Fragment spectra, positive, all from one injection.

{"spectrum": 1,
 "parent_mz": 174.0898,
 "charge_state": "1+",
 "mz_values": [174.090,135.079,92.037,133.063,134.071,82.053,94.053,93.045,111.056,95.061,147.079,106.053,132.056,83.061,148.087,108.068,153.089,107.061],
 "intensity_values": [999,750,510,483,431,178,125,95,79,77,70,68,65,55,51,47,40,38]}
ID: Small ions: 134.071 C7H8N3+, 132.056 C7H6N3+, 107.061 C6H7N2+, 95.061 C5H7N2+. tR 7.0 min.

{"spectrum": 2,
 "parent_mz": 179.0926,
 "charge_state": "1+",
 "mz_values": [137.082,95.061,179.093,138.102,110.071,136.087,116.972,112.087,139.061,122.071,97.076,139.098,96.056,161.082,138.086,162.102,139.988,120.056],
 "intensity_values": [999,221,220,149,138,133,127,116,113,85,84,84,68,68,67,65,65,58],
 "annotation": ["C6H9N4+ loss of C2H2O","C5H7N2+ loss of C3H4N2O","precursor","","C5H8N3+ loss of C3H3NO","C7H10N3+ loss of HNCO","","C5H10N3+ loss of C3HNO","C5H7N4O+ loss of C3H4","C6H8N3+ loss of C2H3NO","C5H9N2+ loss of C3H2N2O","","C4H6N3+ loss of C4H5NO","C8H9N4+ loss of H2O","","","","C6H6N3+ loss of C2H5NO"]}
ID: Likely formula C8H10N4O ([M+H]+, ion C8H11N4O+). Confidence 0.84. tR 7.0 min.

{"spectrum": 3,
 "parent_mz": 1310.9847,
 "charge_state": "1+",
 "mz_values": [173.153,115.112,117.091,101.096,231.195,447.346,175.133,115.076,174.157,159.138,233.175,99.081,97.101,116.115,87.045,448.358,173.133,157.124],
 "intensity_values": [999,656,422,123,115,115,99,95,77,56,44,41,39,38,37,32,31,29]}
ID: Small ions: 117.091 C6H13O2+, 115.112 C7H15O+, 115.076 C6H11O2+, 101.096 C6H13O+. tR 7.1 min.

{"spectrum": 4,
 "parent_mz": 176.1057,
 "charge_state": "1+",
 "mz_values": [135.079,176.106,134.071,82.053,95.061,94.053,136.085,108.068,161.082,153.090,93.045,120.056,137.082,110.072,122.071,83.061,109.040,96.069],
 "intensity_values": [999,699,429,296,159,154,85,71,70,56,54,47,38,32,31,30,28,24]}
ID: Small ions: 134.071 C7H8N3+. tR 7.1 min.

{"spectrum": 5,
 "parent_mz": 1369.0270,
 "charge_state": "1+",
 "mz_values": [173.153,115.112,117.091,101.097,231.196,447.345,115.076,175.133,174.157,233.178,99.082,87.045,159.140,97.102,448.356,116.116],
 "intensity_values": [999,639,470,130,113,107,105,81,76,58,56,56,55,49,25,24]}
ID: Small ions: 117.091 C6H13O2+, 115.112 C7H15O+, 115.076 C6H11O2+, 101.097 C6H13O+. tR 7.1 min.

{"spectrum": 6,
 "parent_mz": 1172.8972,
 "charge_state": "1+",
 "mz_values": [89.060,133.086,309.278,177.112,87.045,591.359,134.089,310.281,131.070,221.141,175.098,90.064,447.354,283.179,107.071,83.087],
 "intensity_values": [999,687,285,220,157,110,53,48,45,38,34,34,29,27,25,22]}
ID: Small ions: 89.060 C4H9O2+, 87.045 C4H7O2+. Commonly read as 89.060 (polyethylene glycol unit), though other structures fit. tR 7.2 min.

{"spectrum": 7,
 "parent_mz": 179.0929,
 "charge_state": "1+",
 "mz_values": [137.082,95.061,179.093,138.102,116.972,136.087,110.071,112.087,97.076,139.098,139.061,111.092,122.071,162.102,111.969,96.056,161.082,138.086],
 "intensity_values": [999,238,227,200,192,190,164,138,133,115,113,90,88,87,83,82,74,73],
 "annotation": ["C6H9N4+ loss of C2H2O","C5H7N2+ loss of C3H4N2O","precursor","","","C7H10N3+ loss of HNCO","C5H8N3+ loss of C3H3NO","C5H10N3+ loss of C3HNO","C5H9N2+ loss of C3H2N2O","","C5H7N4O+ loss of C3H4","C6H11N2+ loss of C2N2O","C6H8N3+ loss of C2H3NO","","","C4H6N3+ loss of C4H5NO","C8H9N4+ loss of H2O",""]}
ID: Likely formula C8H10N4O ([M+H]+, ion C8H11N4O+). Confidence 0.83. tR 7.2 min.

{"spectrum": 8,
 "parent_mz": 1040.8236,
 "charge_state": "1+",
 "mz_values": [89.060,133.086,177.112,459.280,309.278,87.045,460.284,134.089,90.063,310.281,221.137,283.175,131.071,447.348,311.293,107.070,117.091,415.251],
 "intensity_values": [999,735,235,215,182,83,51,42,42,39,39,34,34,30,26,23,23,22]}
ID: Small ions: 89.060 C4H9O2+, 87.045 C4H7O2+. Commonly read as 89.060 (polyethylene glycol unit), though other structures fit. tR 7.2 min.

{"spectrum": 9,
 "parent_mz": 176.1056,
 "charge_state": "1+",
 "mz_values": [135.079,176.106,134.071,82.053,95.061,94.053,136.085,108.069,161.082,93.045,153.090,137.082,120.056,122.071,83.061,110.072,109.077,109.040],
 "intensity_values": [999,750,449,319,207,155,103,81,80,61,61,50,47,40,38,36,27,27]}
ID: Small ions: 134.071 C7H8N3+. tR 7.2 min.

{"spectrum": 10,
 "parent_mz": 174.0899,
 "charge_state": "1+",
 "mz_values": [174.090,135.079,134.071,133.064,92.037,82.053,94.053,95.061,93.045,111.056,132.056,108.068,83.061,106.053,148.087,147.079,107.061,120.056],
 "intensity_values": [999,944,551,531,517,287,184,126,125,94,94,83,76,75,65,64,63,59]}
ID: Small ions: 134.071 C7H8N3+, 132.056 C7H6N3+, 120.056 C6H6N3+, 107.061 C6H7N2+, 95.061 C5H7N2+. tR 7.2 min.

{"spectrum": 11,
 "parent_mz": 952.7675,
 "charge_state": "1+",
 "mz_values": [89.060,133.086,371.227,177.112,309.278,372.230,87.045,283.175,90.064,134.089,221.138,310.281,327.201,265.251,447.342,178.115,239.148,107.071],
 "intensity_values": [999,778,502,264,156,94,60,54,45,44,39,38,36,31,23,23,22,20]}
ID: Small ions: 89.060 C4H9O2+, 87.045 C4H7O2+. Commonly read as 89.060 (polyethylene glycol unit), though other structures fit. tR 7.2 min.

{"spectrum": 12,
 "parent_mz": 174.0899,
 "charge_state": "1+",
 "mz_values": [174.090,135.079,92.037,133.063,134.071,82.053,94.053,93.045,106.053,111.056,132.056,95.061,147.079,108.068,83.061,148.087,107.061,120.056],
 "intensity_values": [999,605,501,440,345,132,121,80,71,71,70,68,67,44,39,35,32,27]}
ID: Losses from the precursor: HCN to 147.079. Small ions: 134.071 C7H8N3+, 132.056 C7H6N3+, 107.061 C6H7N2+, 95.061 C5H7N2+. tR 7.3 min.

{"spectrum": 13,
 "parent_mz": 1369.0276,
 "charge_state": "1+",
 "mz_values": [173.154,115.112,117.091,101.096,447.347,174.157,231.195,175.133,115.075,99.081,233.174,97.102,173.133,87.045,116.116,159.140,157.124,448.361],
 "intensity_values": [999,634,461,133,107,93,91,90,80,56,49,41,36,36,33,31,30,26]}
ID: Small ions: 117.091 C6H13O2+, 115.112 C7H15O+, 115.075 C6H11O2+, 101.096 C6H13O+, 99.081 C6H11O+. tR 7.3 min.

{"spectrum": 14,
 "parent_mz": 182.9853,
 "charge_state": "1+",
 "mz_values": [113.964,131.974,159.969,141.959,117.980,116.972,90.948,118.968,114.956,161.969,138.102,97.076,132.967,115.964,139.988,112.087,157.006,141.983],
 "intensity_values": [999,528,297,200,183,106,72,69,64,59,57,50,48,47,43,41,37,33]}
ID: Likely inorganic or metal-containing ion. Confidence 0.80. tR 7.4 min.

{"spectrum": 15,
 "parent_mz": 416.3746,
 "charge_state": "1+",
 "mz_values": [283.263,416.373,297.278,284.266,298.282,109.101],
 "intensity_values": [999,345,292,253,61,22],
 "annotation": ["C18H35O2+","precursor","C19H37O2+","","",""]}
ID: Tentative composition C24H50NO4+. Confidence 0.71. tR 7.4 min.

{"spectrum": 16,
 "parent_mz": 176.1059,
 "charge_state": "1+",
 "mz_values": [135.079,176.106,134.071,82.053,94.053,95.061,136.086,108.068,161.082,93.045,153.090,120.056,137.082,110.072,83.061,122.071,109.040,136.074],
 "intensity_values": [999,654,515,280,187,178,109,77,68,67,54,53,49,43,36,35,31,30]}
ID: Small ions: 134.071 C7H8N3+, 120.056 C6H6N3+. tR 7.4 min.

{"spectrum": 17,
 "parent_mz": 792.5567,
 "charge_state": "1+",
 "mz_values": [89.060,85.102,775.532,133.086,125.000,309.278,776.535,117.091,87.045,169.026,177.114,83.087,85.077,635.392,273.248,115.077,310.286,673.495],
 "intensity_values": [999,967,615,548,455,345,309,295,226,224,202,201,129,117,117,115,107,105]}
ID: Losses from the precursor: NH3 to 775.532. Small ions: 117.091 C6H13O2+, 89.060 C4H9O2+, 87.045 C4H7O2+, 85.102 C6H13+. Commonly read as 89.060 (polyethylene glycol unit), though other structures fit. tR 7.5 min.

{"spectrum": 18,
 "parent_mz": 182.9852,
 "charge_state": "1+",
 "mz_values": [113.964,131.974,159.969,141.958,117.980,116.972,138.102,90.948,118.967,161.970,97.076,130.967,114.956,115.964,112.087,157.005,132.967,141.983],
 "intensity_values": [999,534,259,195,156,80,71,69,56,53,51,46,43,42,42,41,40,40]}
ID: Likely inorganic or metal-containing ion. Confidence 0.80. tR 7.5 min.

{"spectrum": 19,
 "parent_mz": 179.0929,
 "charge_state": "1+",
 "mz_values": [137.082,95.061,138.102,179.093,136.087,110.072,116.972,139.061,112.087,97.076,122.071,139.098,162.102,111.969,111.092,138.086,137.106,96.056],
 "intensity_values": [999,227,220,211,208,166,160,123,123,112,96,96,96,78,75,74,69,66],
 "annotation": ["C6H9N4+ loss of C2H2O","C5H7N2+ loss of C3H4N2O","","precursor","C7H10N3+ loss of HNCO","C5H8N3+ loss of C3H3NO","","C5H7N4O+ loss of C3H4","C5H10N3+ loss of C3HNO","C5H9N2+ loss of C3H2N2O","C6H8N3+ loss of C2H3NO","","","","C6H11N2+ loss of C2N2O","","","C4H6N3+ loss of C4H5NO"]}
ID: Likely formula C8H10N4O ([M+H]+, ion C8H11N4O+). Confidence 0.83. tR 7.5 min.

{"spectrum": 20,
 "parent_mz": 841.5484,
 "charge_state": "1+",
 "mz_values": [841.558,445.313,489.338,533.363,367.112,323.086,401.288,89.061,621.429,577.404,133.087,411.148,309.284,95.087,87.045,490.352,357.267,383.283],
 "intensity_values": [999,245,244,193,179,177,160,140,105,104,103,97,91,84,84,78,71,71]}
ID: Unassigned. tR 7.5 min.

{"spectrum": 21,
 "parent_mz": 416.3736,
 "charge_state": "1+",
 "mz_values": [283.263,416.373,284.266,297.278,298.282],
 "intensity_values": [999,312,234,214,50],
 "annotation": ["C18H35O2+","precursor","","C19H37O2+",""]}
ID: Tentative composition C24H50NO4+. Confidence 0.71. tR 7.5 min.

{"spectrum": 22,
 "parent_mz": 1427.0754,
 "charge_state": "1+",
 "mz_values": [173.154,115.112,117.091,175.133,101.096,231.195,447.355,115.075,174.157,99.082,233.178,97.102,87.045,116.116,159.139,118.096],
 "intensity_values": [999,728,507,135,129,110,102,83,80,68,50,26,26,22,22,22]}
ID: Small ions: 117.091 C6H13O2+, 115.112 C7H15O+, 115.075 C6H11O2+, 101.096 C6H13O+. tR 7.5 min.

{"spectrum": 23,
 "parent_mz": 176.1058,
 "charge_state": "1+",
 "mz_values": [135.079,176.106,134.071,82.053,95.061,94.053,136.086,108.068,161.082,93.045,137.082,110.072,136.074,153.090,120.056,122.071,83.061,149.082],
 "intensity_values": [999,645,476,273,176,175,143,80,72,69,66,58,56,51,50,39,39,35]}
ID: Tentative composition C11H14NO+. The call may need more than this one scan. tR 7.5 min.

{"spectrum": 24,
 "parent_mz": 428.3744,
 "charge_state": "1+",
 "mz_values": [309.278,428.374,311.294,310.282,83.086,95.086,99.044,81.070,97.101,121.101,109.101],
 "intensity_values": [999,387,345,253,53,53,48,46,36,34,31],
 "annotation": ["C20H37O2+","precursor","C20H39O2+","","C6H11+","C7H11+","C5H7O2+","C6H9+","","",""]}
ID: Tentatively CCCCCCCCC=CCCCCCCCC(=O)OCC[N+](C)(CCO)CCO or a related isomer (C25H50NO4, [M]+). Confidence 0.55. tR 7.5 min.
Chance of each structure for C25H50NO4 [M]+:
- CCCCCCCCC=CCCCCCCCC(=O)OCC[N+](C)(CCO)CCO (55%)
- something else (45%)

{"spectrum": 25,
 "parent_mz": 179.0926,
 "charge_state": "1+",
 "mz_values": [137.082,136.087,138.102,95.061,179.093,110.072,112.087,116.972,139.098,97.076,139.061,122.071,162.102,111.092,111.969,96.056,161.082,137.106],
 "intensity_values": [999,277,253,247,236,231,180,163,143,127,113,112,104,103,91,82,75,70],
 "annotation": ["C6H9N4+ loss of C2H2O","C7H10N3+ loss of HNCO","","C5H7N2+ loss of C3H4N2O","precursor","C5H8N3+ loss of C3H3NO","C5H10N3+ loss of C3HNO","","","C5H9N2+ loss of C3H2N2O","C5H7N4O+ loss of C3H4","C6H8N3+ loss of C2H3NO","","C6H11N2+ loss of C2N2O","","C4H6N3+ loss of C4H5NO","C8H9N4+ loss of H2O",""]}
ID: Likely formula C8H10N4O ([M+H]+, ion C8H11N4O+). Confidence 0.83. tR 7.6 min.

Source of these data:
Source given for the study: environmental samples
Acquired on: Q Exactive
Study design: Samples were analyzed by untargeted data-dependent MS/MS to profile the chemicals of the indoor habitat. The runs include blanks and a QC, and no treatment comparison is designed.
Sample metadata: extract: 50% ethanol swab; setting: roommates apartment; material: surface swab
Data set: MS Human Habitat Group 4
